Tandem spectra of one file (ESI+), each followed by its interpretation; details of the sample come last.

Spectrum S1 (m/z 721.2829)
106.028, 35
124.038, 57
267.172, 12 C19H23O+
277.156, 15 C20H21O+
295.168, 38 C20H23O2+
296.172, 7
313.178, 13 C20H25O3+
400.188, 7
418.198, 13
436.209, 16
478.224, 13
496.228, 20
497.236, 7
559.241, 9
601.251, 13
619.261, 42
620.267, 18
661.273, 26
662.271, 10
679.286, 35
680.288, 15
721.293, 100 C39H45O13+ precursor
What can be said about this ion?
Tentative composition C39H45O13+. Another ion of the same compound would help confirm this. Confidence 0.63. RT = 68 s

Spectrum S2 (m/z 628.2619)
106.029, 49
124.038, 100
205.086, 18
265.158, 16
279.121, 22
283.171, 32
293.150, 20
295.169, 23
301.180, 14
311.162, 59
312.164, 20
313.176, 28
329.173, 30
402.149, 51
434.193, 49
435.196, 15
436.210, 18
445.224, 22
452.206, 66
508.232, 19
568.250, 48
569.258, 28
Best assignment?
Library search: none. Tentative formulas, best first: C29H42NO14+, score 0.21. RT = 70 s

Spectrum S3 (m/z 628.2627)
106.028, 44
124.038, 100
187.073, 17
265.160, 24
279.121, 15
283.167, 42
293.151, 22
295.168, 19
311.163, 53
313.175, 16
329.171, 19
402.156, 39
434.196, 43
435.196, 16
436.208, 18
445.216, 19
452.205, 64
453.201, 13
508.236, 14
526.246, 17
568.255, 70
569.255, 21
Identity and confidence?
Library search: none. Tentative formulas, best first: C29H42NO14+, score 0.16. RT = 71 s

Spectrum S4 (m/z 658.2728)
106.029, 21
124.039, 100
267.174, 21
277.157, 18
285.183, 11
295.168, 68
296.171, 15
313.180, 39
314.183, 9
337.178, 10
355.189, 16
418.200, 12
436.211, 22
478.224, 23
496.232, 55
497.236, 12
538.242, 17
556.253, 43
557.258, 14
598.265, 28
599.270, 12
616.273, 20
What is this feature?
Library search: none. Tentative formulas, best first: C30H44NO15+, score 0.18. RT = 74 s

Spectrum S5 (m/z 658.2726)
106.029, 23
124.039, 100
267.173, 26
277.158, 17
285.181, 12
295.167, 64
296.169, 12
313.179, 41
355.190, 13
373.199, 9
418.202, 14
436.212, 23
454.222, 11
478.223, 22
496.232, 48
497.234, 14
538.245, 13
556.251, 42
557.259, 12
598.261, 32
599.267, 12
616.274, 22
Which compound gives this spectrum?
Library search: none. Tentative formulas, best first: C30H44NO15+, score 0.18. RT = 75 s

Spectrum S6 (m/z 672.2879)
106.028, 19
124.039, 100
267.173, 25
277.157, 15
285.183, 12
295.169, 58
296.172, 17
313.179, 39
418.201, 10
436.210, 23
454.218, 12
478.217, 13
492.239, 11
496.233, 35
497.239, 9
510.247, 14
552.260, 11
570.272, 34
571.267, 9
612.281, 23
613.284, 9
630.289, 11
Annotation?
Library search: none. Tentative formulas, best first: C31H46NO15+, score 0.25. RT = 75 s

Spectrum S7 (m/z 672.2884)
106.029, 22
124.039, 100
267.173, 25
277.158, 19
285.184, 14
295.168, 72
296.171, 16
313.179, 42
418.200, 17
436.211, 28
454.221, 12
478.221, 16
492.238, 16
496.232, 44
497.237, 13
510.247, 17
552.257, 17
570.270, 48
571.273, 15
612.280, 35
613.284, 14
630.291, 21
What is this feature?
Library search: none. Tentative formulas, best first: C31H46NO15+, score 0.18. RT = 77 s

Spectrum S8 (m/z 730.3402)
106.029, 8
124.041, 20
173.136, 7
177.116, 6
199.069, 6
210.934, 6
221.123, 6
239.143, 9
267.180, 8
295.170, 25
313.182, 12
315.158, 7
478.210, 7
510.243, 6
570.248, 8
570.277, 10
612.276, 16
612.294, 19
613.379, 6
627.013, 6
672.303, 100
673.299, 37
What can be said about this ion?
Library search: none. Tentative formulas, best first: C41H52N3O5S2+, score 0.09. RT = 77 s

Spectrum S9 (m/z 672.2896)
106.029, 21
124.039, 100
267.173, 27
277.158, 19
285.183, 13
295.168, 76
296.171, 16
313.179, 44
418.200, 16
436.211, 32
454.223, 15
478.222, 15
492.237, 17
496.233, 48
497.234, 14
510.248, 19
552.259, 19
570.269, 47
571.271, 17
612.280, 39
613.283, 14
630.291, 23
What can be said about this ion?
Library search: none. Tentative formulas, best first: C31H46NO15+, score 0.15. RT = 78 s

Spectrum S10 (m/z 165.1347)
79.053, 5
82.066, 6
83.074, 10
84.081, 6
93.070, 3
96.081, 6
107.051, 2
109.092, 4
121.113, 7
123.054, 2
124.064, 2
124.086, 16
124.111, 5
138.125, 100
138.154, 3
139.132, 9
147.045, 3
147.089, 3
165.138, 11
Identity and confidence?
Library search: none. No formula scored well. Fragments with one fitting formula: 84.081 C5H10N+. RT = 79 s

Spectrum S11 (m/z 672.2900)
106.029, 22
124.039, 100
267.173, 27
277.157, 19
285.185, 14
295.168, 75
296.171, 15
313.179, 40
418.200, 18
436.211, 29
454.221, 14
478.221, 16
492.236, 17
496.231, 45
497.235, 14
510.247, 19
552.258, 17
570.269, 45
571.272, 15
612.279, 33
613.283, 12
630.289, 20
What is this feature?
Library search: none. Tentative formulas, best first: C31H46NO15+, score 0.10. RT = 80 s

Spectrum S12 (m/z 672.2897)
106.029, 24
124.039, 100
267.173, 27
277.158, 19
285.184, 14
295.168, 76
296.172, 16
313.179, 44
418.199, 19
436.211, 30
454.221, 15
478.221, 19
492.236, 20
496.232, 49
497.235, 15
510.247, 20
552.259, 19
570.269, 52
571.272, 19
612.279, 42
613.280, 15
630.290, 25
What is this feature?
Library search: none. Tentative formulas, best first: C31H46NO15+, score 0.16. RT = 81 s

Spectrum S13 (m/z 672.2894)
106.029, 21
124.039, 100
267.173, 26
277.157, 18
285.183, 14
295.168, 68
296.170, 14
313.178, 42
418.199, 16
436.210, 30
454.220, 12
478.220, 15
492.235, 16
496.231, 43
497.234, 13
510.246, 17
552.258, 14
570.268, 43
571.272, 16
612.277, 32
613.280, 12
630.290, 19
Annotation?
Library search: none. Tentative formulas, best first: C31H46NO15+, score 0.20. RT = 83 s

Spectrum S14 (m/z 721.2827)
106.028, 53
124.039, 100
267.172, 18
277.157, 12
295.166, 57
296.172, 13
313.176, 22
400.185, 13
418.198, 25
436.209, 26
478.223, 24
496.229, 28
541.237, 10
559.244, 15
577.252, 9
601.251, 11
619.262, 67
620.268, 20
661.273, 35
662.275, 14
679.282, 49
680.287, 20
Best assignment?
Tentative composition C39H45O13+. Another ion of the same compound would help confirm this. RT = 84 s

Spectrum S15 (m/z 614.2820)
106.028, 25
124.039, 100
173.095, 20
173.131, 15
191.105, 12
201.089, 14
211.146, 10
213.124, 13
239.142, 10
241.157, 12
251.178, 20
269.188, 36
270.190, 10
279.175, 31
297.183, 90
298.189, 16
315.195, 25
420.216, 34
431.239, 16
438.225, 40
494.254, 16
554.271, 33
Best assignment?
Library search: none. Tentative formulas, best first: C29H44NO13+, score 0.25. RT = 84 s

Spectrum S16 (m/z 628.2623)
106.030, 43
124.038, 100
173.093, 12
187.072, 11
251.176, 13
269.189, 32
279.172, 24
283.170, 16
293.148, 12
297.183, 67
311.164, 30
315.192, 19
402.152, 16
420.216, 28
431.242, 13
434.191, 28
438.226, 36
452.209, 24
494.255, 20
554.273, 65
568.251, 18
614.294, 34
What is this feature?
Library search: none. Tentative formulas, best first: C29H42NO14+, score 0.16. RT = 86 s

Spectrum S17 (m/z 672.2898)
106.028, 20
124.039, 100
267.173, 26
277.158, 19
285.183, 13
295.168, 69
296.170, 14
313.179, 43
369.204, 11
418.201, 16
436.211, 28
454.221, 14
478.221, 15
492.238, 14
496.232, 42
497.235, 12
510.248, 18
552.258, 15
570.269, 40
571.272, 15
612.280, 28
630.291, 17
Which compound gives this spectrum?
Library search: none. Tentative formulas, best first: C31H46NO15+, score 0.11. RT = 88 s

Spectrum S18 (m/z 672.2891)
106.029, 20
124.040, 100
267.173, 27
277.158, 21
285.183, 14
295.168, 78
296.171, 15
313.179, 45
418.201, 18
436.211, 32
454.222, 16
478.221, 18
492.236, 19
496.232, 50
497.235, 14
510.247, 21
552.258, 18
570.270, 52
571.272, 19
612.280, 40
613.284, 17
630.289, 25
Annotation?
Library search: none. Tentative formulas, best first: C31H46NO15+, score 0.14. RT = 88 s

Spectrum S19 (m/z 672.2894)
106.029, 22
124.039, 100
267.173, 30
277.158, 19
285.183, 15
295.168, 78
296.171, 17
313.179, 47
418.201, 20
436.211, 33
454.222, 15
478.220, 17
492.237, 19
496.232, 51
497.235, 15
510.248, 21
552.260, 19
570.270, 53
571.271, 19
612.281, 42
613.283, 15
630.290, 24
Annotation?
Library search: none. Tentative formulas, best first: C31H46NO15+, score 0.15. RT = 89 s

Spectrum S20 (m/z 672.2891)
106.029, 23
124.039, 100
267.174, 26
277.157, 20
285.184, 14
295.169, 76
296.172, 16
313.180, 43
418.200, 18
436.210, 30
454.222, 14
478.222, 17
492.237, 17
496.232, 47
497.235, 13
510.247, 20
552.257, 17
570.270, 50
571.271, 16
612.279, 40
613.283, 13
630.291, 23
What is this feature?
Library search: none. Tentative formulas, best first: C31H46NO15+, score 0.15. RT = 89 s

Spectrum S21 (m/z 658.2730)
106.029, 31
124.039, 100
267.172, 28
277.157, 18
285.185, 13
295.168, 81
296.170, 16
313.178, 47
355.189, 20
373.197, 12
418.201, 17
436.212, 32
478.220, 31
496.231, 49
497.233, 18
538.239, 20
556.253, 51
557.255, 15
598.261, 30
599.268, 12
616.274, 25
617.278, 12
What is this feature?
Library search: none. Tentative formulas, best first: C30H44NO15+, score 0.18. RT = 90 s

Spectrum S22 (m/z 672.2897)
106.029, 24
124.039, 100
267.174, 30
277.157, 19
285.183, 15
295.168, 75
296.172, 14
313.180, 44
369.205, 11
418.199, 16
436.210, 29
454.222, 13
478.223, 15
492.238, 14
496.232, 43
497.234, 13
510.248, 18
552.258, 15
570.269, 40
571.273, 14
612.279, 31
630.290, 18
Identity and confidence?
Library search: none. Tentative formulas, best first: C31H46NO15+, score 0.15. RT = 90 s

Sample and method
Source given for the study: eudicotyledons
Mass spectrometer: Maxis II q-TOF
Preparation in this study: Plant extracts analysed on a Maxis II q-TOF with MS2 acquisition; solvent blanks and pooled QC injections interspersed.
This injection: material: stem
Study: Various plant parts
